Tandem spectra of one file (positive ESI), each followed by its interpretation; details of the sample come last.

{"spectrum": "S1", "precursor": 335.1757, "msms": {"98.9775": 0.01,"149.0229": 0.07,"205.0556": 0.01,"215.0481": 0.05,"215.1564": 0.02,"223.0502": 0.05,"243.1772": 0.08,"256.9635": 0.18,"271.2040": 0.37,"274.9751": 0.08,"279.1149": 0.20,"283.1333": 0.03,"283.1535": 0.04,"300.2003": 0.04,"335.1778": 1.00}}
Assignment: Tentative composition C19H28O3P+. May be an in-source fragment. Retention 283 s.

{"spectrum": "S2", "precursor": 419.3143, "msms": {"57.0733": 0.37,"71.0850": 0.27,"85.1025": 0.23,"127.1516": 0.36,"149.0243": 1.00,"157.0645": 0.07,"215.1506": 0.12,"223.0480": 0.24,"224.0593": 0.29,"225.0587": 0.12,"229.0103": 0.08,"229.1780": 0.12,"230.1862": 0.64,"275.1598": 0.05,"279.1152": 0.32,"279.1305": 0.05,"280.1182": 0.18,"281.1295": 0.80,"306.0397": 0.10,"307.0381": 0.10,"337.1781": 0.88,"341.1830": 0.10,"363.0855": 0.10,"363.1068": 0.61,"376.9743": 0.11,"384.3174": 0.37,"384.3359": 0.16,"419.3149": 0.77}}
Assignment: Ion C26H43O4+, likely [M+H]+ of C26H42O4; structure open. Retention 283 s.

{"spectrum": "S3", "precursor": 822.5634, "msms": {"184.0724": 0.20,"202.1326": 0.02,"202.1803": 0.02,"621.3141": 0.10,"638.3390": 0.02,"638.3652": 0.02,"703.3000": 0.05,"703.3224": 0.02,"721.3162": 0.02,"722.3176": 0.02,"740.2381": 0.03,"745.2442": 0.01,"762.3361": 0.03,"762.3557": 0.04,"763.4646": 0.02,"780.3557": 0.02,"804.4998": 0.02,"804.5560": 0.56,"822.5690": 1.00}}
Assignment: Ion C46H81NO9P+, likely [M+H]+ of C46H80NO9P; structure open. Likely class: Glycerophospholipids. A better scan would help confirm this. Confidence 0.84. Retention 284 s.
Fragment ions: 184.0724 C5H15NO4P+ | 804.5560 C46H79NO8P+ loss of H2O | 822.5690 precursor

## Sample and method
Run type: pooled QC
Method: positive mode
Dataset: Metabolomics Workbench ST000699 - GNPS - Human vitreous amino acid & lipid analysis
MassIVE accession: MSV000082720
